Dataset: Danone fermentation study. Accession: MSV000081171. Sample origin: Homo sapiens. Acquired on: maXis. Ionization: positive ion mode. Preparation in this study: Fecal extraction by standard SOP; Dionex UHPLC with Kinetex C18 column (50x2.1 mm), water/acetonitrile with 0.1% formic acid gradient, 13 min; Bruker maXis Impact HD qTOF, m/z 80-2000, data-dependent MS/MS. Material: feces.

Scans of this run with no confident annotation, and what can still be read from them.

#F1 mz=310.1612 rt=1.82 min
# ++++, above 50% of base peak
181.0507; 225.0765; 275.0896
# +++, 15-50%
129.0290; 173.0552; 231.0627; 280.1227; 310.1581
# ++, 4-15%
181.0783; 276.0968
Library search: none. No confident formula.

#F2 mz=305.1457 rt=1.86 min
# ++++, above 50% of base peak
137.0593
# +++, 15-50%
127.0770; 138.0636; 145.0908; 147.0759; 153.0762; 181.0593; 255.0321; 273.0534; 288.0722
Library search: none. No confident formula. Low-mass fragments fit 153.0762 C5H13O5+.

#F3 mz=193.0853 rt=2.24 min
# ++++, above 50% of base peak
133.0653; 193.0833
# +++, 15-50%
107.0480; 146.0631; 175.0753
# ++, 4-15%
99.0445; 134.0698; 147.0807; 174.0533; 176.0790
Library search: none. No confident formula. Neutral losses: H2O to 175.0753. Low-mass fragments fit 99.0445 C5H7O2+.

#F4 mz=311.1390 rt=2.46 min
# ++++, above 50% of base peak
130.0653 [C9H8N+ loss of C9H11NO3]; 294.1125 [C18H16NO3+ loss of NH3]
# +++, 15-50%
107.0485 [C7H7O+]; 188.0698 [C11H10NO2+ loss of C7H9NO]; 205.0965 [C11H13N2O2+ loss of C7H6O]; 234.0911 [C16H12NO+ loss of C2H7NO2]; 295.1137; 311.1412 [precursor]
# ++, 4-15%
146.0585; 206.0975
[M+H]+ of C18H18N2O3; a weak lead is O=C(O)C(Cc1c[nH]c2ccccc12)NCc1ccc(O)cc1 or something close to it. Confidence 0.52.
Ranked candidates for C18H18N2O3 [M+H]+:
O=C(O)C(Cc1c[nH]c2ccccc12)NCc1ccc(O)cc1, p=0.31
something else, p=0.69

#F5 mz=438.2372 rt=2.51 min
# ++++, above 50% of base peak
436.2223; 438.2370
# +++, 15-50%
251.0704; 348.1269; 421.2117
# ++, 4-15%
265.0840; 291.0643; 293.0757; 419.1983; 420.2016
Ion formula probably C25H32N3O4+. A better scan would help confirm this.

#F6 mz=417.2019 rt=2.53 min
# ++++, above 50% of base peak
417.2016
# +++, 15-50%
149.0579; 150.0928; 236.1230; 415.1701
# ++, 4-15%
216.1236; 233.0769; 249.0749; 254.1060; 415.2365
Ion formula C22H29N2O6+; adduct and structure open. A better scan would help confirm this.

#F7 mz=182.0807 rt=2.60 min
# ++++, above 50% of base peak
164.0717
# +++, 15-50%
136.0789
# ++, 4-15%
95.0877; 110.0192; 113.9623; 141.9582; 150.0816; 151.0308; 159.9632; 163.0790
Ion formula C9H12NO3+; adduct and structure open. A better scan would help confirm this.

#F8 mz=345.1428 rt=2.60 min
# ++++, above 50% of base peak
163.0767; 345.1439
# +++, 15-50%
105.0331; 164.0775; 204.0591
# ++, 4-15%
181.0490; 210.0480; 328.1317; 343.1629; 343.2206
Ion formula C16H22N2NaO5+; adduct and structure open. This ion alone may not settle the call.

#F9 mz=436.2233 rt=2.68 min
# ++++, above 50% of base peak
436.2223 [precursor]
# +++, 15-50%
348.1231 [C21H18NO4+ loss of C4H12N2]
# ++, 4-15%
145.0281 [C9H5O2+]; 146.0368 [C9H6O2+•]; 203.0937 [C12H13NO2+•]; 265.0881; 290.0796; 291.0646 [C18H11O4+ loss of C7H19N3]; 292.0886 [C22H12O+•]; 419.1987
Ion formula probably C25H30N3O4+. Confidence 0.83.

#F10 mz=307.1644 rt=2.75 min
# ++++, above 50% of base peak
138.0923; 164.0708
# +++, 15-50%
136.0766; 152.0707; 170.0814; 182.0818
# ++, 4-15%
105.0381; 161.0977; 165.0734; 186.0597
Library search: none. No confident formula. Low-mass fragments fit 170.0814 C8H12NO3+, 152.0707 C8H10NO2+.

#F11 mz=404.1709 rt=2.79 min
# ++++, above 50% of base peak
149.0594 [C9H9O2+]; 177.0536; 386.1605 [C21H24NO6+ loss of H2O]; 404.1720 [precursor]
# +++, 15-50%
205.0464; 250.1071 [C13H16NO4+ loss of C8H10O3]; 387.1630
# ++, 4-15%
150.0636; 165.0530; 233.1017 [C10H17O6+ loss of C11H9NO]
Ion formula probably C21H26NO7+. Confidence 0.77.

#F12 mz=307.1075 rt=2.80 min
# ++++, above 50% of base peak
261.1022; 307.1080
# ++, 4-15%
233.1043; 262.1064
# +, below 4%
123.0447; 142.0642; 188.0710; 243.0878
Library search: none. Tentative formulas, best first: C18H15N2O3+ (score 0.85, explains 37%). If right, neutral C18H14N2O3, [M+H]+. Under C18H15N2O3+: peaks explained: 261.1022 C17H13N2O+, 123.0447 C7H7O2+. Neutral losses: CH2O2 to 261.1022.

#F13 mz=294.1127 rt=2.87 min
# ++++, above 50% of base peak
188.0713 [C11H10NO2+ loss of C7H6O]
# +++, 15-50%
107.0484 [C7H7O+ loss of C11H9NO2]; 146.0607 [C9H8NO+ loss of C9H8O2]; 294.1105 [precursor]
# ++, 4-15%
125.0944; 137.0489; 143.0719; 144.0766; 195.1093; 253.0848
Ion C18H16NO3+, likely [M+H]+ of C18H15NO3; structure open. Confidence 0.73.

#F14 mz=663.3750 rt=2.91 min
# ++++, above 50% of base peak
663.3747 [precursor]
# +++, 15-50%
206.1171 [C12H16NO2+]
# ++, 4-15%
222.1118 [C12H16NO3+]; 277.1909 [C16H25N2O2+]
# +, below 4%
123.0443 [C7H7O2+]; 165.0552 [C9H9O3+]; 207.1199; 293.1874; 441.2296 [C27H29N4O2+]; 515.3179 [C35H39N4+ loss of C2H12O7]
Ion C37H51N4O7+, likely [M+H]+ of C37H50N4O7; structure open. Confidence 0.86.
Ranked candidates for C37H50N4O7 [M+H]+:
O=C(CCc1ccc(O)cc1)NCCCNCCCCN(CCCNC(=O)CCc1ccc(O)c(O)c1)C(=O)CCc1ccc(O)cc1 (in silico), p=0.17
something else, p=0.83

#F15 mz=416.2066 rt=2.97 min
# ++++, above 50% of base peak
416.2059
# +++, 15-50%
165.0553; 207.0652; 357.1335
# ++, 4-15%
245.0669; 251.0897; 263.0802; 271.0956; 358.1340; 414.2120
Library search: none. No confident formula. Neutral losses: C3H9N to 357.1335.
